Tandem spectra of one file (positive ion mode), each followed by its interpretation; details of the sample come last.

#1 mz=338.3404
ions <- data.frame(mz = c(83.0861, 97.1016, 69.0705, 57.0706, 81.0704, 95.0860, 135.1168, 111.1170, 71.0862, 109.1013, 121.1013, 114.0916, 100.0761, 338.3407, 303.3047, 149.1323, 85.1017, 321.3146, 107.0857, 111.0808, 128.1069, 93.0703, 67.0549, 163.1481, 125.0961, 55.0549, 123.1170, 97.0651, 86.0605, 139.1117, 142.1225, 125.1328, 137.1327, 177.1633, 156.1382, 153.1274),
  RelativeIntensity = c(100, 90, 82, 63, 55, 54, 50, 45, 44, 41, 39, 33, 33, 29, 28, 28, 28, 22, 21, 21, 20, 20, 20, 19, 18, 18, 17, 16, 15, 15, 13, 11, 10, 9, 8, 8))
C22H44NO+; most likely C22H43NO as [M+H]+. No structure assigned. Likely class: Fatty Acyls. RT = 15 s.
Fragment ions: 55.0549 C4H7+; 57.0706 C4H9+; 67.0549 C5H7+; 69.0705 C5H9+; 71.0862 C5H11+; 81.0704 C6H9+; 83.0861 C6H11+; 85.1017 C6H13+; 86.0605 C4H8NO+; 93.0703 C7H9+; 95.0860 C7H11+; 97.0651 C6H9O+; 97.1016 C7H13+; 100.0761 C5H10NO+; 107.0857 C8H11+; 109.1013 C8H13+; 111.0808 C7H11O+; 111.1170 C8H15+; 114.0916 C6H12NO+; 121.1013 C9H13+; 123.1170 C9H15+; 125.0961 C8H13O+; 125.1328 C9H17+; 128.1069 C7H14NO+; 135.1168 C10H15+; 137.1327 C10H17+; 139.1117 C9H15O+ (C13H29N lost); 142.1225 C8H16NO+ (C14H28 lost); 149.1323 C11H17+ (C11H27NO lost); 153.1274 C10H17O+ (C12H27N lost); 156.1382 C9H18NO+ (C13H26 lost); 163.1481 C12H19+ (C10H25NO lost); 177.1633 C13H21+ (C9H23NO lost); 303.3047 C22H39+ (H2O + NH3 lost); 321.3146 C22H41O+ (NH3 lost); 338.3407 precursor

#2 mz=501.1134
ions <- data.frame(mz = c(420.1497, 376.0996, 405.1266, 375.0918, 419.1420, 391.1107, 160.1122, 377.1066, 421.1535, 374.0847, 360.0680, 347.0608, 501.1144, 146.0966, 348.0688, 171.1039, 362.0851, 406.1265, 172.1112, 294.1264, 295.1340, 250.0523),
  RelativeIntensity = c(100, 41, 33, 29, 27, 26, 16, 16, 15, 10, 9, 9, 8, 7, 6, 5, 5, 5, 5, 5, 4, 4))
Tentative composition C24H25N2O6S2+. RT = 81 s.
Fragment ions: 146.0966 C10H12N+; 160.1122 C11H14N+; 172.1112 C12H14N+; 348.0688 C20H14NO3S+ (C4H11NO3S lost); 360.0680 C21H14NO3S+ (C3H11NO3S lost); 362.0851 C21H16NO3S+ (C3H9NO3S lost); 374.0847 C22H16NO3S+ (C2H9NO3S lost); 376.0996 C22H18NO3S+ (C2H7NO3S lost); 391.1107 C22H19N2O3S+ (C2H6O3S lost); 405.1266 C23H21N2O3S+ (CH4O3S lost); 406.1265 C23H20NO6+ (CH5NS2 lost); 419.1420 C24H23N2O3S+ (H2O3S lost); 420.1497 C24H22NO6+ (H3NS2 lost); 501.1144 precursor

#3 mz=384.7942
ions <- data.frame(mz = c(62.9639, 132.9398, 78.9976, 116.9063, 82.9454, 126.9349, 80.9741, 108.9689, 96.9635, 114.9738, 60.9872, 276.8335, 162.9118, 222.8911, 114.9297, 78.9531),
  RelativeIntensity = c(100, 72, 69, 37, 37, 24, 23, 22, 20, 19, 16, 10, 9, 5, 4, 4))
Reads as inorganic or metal-containing ion. RT = 181 s

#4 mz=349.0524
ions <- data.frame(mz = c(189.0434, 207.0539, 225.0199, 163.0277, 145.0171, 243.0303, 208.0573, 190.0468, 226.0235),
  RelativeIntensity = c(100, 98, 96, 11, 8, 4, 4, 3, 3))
Ranked ion formulas (unconfirmed): C10H14N4O8P+ 0.16. RT = 65 s

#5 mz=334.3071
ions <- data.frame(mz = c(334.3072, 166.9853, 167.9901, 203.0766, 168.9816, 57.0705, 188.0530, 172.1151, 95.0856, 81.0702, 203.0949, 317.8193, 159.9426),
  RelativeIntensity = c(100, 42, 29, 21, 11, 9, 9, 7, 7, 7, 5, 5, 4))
Tentative composition C20H41NNaO+. This ion alone may not settle the call. RT = 36 s

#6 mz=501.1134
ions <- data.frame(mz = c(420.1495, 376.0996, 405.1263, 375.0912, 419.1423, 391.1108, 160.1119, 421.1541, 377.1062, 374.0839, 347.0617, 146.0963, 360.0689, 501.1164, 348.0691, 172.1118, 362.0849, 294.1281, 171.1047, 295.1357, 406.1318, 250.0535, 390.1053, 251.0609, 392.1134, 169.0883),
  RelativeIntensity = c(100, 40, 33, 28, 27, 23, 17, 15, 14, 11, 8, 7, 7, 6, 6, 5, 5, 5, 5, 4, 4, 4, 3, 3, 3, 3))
Tentative composition C24H25N2O6S2+. RT = 155 s.
Fragment ions: 146.0963 C10H12N+; 160.1119 C11H14N+; 172.1118 C12H14N+; 294.1281 C22H16N+; 348.0691 C20H14NO3S+ (C4H11NO3S lost); 360.0689 C21H14NO3S+ (C3H11NO3S lost); 362.0849 C21H16NO3S+ (C3H9NO3S lost); 374.0839 C22H16NO3S+ (C2H9NO3S lost); 376.0996 C22H18NO3S+ (C2H7NO3S lost); 391.1108 C22H19N2O3S+ (C2H6O3S lost); 405.1263 C23H21N2O3S+ (CH4O3S lost); 419.1423 C24H23N2O3S+ (H2O3S lost); 420.1495 C24H22NO6+ (H3NS2 lost); 501.1164 precursor

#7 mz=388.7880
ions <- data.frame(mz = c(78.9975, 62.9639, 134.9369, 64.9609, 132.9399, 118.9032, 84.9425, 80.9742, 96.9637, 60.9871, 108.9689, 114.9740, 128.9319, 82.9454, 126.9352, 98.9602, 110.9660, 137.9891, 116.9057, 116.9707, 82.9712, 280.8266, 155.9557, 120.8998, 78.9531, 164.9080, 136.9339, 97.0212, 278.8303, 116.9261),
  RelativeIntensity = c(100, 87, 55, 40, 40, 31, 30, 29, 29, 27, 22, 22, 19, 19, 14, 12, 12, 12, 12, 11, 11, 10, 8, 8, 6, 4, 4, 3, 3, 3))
Reads as inorganic or metal-containing ion. RT = 186 s

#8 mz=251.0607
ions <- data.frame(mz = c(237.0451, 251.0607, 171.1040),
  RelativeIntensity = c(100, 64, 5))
Tentative composition C10H11N4O2S+. RT = 160 s.
Fragment ions: 237.0451 C9H9N4O2S+ (CH2 lost); 251.0607 precursor

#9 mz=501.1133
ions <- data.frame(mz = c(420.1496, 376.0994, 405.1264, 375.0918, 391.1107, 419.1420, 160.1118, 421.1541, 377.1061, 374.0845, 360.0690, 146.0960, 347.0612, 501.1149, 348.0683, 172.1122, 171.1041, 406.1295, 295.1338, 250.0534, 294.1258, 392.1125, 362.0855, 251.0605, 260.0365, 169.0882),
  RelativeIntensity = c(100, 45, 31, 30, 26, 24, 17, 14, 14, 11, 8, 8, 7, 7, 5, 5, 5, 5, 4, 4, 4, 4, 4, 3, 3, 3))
Tentative composition C24H25N2O6S2+. RT = 127 s.
Fragment ions: 146.0960 C10H12N+; 160.1118 C11H14N+; 172.1122 C12H14N+; 348.0683 C20H14NO3S+ (C4H11NO3S lost); 360.0690 C21H14NO3S+ (C3H11NO3S lost); 374.0845 C22H16NO3S+ (C2H9NO3S lost); 376.0994 C22H18NO3S+ (C2H7NO3S lost); 391.1107 C22H19N2O3S+ (C2H6O3S lost); 405.1264 C23H21N2O3S+ (CH4O3S lost); 419.1420 C24H23N2O3S+ (H2O3S lost); 420.1496 C24H22NO6+ (H3NS2 lost); 501.1149 precursor

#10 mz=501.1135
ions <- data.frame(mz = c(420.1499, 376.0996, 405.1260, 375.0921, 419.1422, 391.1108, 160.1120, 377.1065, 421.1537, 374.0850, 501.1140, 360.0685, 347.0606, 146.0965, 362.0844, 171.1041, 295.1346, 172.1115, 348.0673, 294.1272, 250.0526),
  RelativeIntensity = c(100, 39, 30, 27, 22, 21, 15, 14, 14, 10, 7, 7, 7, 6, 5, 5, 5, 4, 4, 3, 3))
Tentative composition C24H25N2O6S2+. RT = 49 s.
Fragment ions: 146.0965 C10H12N+; 160.1120 C11H14N+; 172.1115 C12H14N+; 360.0685 C21H14NO3S+ (C3H11NO3S lost); 362.0844 C21H16NO3S+ (C3H9NO3S lost); 374.0850 C22H16NO3S+ (C2H9NO3S lost); 376.0996 C22H18NO3S+ (C2H7NO3S lost); 391.1108 C22H19N2O3S+ (C2H6O3S lost); 405.1260 C23H21N2O3S+ (CH4O3S lost); 419.1422 C24H23N2O3S+ (H2O3S lost); 420.1499 C24H22NO6+ (H3NS2 lost); 501.1140 precursor

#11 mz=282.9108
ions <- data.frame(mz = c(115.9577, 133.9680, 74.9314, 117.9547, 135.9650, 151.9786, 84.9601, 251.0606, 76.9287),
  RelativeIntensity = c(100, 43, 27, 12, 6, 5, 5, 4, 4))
Reads as inorganic or metal-containing ion. RT = 58 s

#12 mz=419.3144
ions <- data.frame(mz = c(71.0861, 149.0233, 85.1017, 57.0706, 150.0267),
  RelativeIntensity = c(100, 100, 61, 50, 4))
C26H43O4+; most likely C26H42O4 as [M+H]+. No structure assigned. RT = 41 s.
Candidates for C26H42O4 [M+H]+, with the chance of each: Diisononyl phthalate, CC(C)CCCCCCOC(=O)c1ccccc1C(=O)OCCCCCCC(C)C: 30%; Bis(3,5,5-trimethylhexyl) phthalate, CC(CCOC(=O)c1ccccc1C(=O)OCCC(C)CC(C)(C)C)CC(C)(C)C: 5%; bis(2,4-dimethylheptyl) benzene-1,2-dicarboxylate, CCCC(C)CC(C)COC(=O)c1ccccc1C(=O)OCC(C)CC(C)CCC: 3%; other: 62%
Fragment ions: 57.0706 C4H9+; 71.0861 C5H11+; 85.1017 C6H13+; 149.0233 C8H5O3+

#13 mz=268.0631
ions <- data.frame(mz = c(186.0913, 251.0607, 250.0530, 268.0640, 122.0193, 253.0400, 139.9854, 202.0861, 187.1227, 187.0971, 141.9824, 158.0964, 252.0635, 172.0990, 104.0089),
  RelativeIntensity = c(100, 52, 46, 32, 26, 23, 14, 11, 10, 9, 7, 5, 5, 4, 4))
C12H14NO4S+; most likely C12H13NO4S as [M+H]+. No structure assigned. Likely class: Naphthalenes. RT = 60 s.
Candidates for C12H13NO4S [M+H]+, with the chance of each: 5-(dimethylamino)-1-hydroxynaphthalene-2-sulfonic acid, CN(C)c1cccc2c(O)c(S(=O)(=O)O)ccc12: 34%; 6-(dimethylamino)-4-hydroxynaphthalene-2-sulfonic acid, CN(C)c1ccc2cc(S(=O)(=O)O)cc(O)c2c1: 3%; other: 63%
Fragment ions: 158.0964 C11H12N+ (CH2O4S lost); 186.0913 C12H12NO+ (H2O3S lost); 202.0861 C12H12NO2+ (H2O2S lost); 250.0530 C12H12NO3S+ (H2O lost); 268.0640 precursor

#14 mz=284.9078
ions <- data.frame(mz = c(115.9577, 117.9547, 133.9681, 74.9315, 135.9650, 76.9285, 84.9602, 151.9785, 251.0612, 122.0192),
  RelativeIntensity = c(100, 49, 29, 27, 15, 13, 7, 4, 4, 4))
Reads as inorganic or metal-containing ion. RT = 55 s

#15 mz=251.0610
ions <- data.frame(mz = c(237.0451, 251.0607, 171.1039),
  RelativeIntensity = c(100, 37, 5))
Tentative composition C10H11N4O2S+. RT = 124 s.
Fragment ions: 237.0451 C9H9N4O2S+ (CH2 lost); 251.0607 precursor

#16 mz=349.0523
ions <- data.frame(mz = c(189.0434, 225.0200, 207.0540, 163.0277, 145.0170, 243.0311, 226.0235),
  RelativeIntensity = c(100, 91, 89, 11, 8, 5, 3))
Ranked ion formulas (unconfirmed): C10H14N4O8P+ 0.09. RT = 96 s

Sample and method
Source given for the study: environmental samples
Method: carbonyl derivatization
Project: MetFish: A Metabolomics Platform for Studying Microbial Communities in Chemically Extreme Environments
